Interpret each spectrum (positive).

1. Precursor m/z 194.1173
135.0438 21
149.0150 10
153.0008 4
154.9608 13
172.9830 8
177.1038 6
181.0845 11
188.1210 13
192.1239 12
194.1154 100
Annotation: Tentative composition C11H16NO2+. RT = 6.6 min

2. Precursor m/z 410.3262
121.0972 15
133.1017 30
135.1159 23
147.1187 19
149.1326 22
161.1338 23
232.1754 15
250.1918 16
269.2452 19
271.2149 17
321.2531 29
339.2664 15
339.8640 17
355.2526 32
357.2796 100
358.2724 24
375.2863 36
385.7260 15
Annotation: The ion is C24H44NO4+. RT = 6.2 min

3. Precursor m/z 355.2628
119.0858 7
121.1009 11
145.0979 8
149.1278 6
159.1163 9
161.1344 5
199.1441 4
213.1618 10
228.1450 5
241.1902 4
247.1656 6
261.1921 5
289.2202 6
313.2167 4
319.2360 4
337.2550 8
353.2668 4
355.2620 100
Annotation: The ion is C24H35O2+. RT = 6.5 min

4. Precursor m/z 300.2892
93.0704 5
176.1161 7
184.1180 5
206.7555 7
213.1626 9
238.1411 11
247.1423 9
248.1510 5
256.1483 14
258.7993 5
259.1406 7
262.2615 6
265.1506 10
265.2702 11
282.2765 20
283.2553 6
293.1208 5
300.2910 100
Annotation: The ion is C18H38NO2+. RT = 6.6 min

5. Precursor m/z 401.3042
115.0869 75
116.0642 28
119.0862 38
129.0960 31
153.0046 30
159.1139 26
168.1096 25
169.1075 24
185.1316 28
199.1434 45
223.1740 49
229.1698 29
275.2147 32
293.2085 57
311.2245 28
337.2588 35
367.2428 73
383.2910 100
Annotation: The ion is C26H41O3+. Much of the strong signal is not assigned to this ion. RT = 6.6 min

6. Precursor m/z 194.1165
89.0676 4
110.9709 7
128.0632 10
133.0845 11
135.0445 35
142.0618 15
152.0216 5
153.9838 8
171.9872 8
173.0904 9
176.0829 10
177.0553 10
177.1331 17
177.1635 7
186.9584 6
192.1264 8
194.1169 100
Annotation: Tentative composition C11H16NO2+. This scan alone may not settle the call. RT = 6.0 min

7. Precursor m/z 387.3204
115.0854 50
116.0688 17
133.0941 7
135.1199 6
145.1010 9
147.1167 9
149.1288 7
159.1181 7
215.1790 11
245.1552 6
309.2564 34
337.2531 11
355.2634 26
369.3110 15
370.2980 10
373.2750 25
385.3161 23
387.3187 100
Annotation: The ion is C21H43N2O4+. This scan alone may not settle the call. RT = 6.3 min

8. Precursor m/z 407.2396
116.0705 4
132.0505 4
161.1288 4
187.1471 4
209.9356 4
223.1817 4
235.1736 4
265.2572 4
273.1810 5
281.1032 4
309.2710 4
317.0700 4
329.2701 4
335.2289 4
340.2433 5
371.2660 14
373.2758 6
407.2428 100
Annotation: By mass alone: 116.0705 C5H10NO2+. No confident formula. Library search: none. RT = 6.6 min

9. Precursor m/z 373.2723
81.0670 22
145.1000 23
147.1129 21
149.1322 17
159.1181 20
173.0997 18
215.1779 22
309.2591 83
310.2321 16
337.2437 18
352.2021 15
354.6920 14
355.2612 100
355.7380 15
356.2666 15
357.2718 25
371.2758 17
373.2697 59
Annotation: The ion is C24H37O3+. RT = 6.3 min

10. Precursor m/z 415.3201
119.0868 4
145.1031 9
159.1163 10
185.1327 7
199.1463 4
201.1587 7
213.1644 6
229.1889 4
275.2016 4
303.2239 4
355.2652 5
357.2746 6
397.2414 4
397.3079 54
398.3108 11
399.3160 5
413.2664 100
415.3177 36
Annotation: The ion is C27H43O3+. RT = 6.0 min

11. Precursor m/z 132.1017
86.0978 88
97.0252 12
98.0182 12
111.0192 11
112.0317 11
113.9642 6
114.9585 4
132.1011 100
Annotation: The ion is C6H14NO2+. This scan alone may not settle the call. RT = 6.1 min

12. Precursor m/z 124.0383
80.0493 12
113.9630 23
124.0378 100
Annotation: The ion is C6H6NO2+. RT = 5.8 min

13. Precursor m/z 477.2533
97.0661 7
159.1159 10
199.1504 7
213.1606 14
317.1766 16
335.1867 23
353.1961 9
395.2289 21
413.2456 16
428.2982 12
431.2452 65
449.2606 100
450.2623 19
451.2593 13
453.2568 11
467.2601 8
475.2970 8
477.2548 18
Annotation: Precursor loses CH2O2 to 431.2452. By mass alone: 159.1159 C12H15+. No confident formula. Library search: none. RT = 5.9 min

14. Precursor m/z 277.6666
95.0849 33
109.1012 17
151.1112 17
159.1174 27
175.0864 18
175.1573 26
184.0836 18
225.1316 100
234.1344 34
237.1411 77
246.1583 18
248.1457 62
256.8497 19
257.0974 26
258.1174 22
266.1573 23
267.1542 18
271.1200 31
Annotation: No confident formula. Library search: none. RT = 6.2 min

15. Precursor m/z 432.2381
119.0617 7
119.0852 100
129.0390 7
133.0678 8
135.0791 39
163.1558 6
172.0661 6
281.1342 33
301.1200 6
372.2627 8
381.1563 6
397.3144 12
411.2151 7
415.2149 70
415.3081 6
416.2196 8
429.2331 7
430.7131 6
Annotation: Tentative composition C25H30N5O2+. Confidence 0.53. RT = 6.5 min.
Assigned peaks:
m/z 415.2149 C25H27N4O2+ (loss of NH3)
m/z 163.1558 C6H19N4O+
m/z 135.0791 C9H11O+
m/z 119.0852 C9H11+

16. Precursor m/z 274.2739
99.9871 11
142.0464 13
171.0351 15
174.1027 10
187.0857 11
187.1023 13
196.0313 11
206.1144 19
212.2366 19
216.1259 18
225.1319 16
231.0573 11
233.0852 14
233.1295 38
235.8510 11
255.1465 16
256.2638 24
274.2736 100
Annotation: Tentative composition C16H36NO2+. Much of the strong signal is not assigned to this ion. RT = 6.2 min

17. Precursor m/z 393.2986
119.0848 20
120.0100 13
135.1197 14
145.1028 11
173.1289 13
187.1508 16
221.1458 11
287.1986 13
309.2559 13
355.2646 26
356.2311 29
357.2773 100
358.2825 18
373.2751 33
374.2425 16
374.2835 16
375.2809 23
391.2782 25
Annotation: The ion is C24H41O4+. RT = 6.4 min

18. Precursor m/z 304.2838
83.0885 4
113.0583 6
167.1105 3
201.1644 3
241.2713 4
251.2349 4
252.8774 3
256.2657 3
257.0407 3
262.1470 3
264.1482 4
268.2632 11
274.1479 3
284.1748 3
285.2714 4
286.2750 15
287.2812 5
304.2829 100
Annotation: Tentative composition C17H38NO3+. RT = 6.2 min

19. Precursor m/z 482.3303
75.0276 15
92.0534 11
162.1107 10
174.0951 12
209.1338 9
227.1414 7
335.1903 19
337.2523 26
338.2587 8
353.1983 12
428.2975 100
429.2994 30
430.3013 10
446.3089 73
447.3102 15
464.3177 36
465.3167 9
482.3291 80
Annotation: [M+H]+ of C27H47NO4S; a weak lead is CSCCNC(=O)CCC(C)C1CCC2C3C(O)CC4CC(O)CCC4(C)C3CC(O)C12C or something close to it. Class: Steroids and steroid derivatives. Confidence 0.52. RT = 5.9 min.
Assigned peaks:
m/z 482.3291 C27H48NO4S+ (precursor)
m/z 464.3177 C27H46NO3S+ (loss of H2O)
m/z 446.3089 C27H44NO2S+ (loss of 2 H2O)
m/z 428.2975 C27H42NOS+ (loss of 3 H2O)
m/z 353.1983 C19H31NO3S+•
m/z 337.2523 C24H33O+
m/z 335.1903 C19H29NO2S+•
m/z 227.1414 C16H19O+
m/z 209.1338 C13H21S+
m/z 174.0951 C8H16NOS+
m/z 92.0534 C3H10NS+
Chance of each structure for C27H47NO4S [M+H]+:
CSCCNC(=O)CCC(C)C1CCC2C3C(O)CC4CC(O)CCC4(C)C3CC(O)C12C, p=0.41
CSCCNC(=O)CCC(C)C1CCC2C3C(O)C(O)C4CC(O)CCC4(C)C3CCC12C, p=0.12
not listed, p=0.47

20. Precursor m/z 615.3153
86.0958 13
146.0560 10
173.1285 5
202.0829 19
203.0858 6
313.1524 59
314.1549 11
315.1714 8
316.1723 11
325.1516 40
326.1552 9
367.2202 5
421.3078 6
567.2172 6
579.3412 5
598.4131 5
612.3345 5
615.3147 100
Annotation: Tentative composition C33H44N4NaO6+. Confidence 0.84. RT = 5.9 min.
Assigned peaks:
m/z 615.3147 C33H44N4NaO6+ (precursor)
m/z 86.0958 C5H12N+
Chance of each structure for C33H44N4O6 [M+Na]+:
Urobilinogen, CCC1=C(C)C(Cc2[nH]c(Cc3[nH]c(CC4NC(=O)C(C)=C4CC)c(C)c3CCC(=O)O)c(CCC(=O)O)c2C)NC1=O, p=0.46
CCC=C(C)C(=CC1NC(Cc2[nH]c(C=C3NC(=O)C(C)=C3CC)c(C)c2CCC(=O)O)=C(CCC(=O)O)C1C)NC=O, p=0.04
CCC1=C(C)C(Cc2[nH]c(Cc3[nH]c(CC4NC(=O)C(CC)=C4C)c(C)c3CCC(=O)O)c(CCC(=O)O)c2C)NC1=O, p=0.04
not listed, p=0.46

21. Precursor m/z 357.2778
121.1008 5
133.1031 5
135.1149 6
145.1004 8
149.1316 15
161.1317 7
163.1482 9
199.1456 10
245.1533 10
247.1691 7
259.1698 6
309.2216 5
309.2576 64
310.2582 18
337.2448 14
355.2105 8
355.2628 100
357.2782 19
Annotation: The ion is C24H37O2+. This scan alone may not settle the call. RT = 6.3 min

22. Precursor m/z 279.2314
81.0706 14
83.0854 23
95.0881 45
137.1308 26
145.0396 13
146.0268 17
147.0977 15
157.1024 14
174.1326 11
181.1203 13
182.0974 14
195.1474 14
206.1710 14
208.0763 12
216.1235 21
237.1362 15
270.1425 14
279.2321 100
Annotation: Tentative composition C18H31O2+. Much of the strong signal is not assigned to this ion. RT = 5.9 min

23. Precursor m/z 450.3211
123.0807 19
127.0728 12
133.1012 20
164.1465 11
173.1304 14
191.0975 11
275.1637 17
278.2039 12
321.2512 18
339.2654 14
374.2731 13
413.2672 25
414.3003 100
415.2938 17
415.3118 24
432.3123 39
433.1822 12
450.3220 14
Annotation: [M+H]+ of C26H43NO5; probably glycodeoxycholic acid, CC(CCC(=O)NCC(=O)O)C1CCC2C3CCC4CC(O)CCC4(C)C3CC(O)C12C or a near isomer. RT = 6.0 min

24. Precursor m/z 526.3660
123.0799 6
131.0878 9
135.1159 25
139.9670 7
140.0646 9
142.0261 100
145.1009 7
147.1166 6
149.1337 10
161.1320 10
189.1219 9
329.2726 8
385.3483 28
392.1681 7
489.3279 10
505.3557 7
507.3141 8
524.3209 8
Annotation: Tentative composition C29H53NO5P+. Confidence 0.66. RT = 6.5 min.
Assigned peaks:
m/z 385.3483 C27H45O+
m/z 161.1320 C12H17+
m/z 147.1166 C11H15+
m/z 145.1009 C11H13+
m/z 135.1159 C10H15+
m/z 123.0799 C8H11O+

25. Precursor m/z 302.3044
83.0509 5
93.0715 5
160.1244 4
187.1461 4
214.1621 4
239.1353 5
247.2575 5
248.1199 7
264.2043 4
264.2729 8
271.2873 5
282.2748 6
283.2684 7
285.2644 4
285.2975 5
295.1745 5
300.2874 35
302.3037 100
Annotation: Tentative composition C18H40NO2+. RT = 6.5 min

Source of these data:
Source: Mus musculus
Mass spectrometer: maXis
Preparation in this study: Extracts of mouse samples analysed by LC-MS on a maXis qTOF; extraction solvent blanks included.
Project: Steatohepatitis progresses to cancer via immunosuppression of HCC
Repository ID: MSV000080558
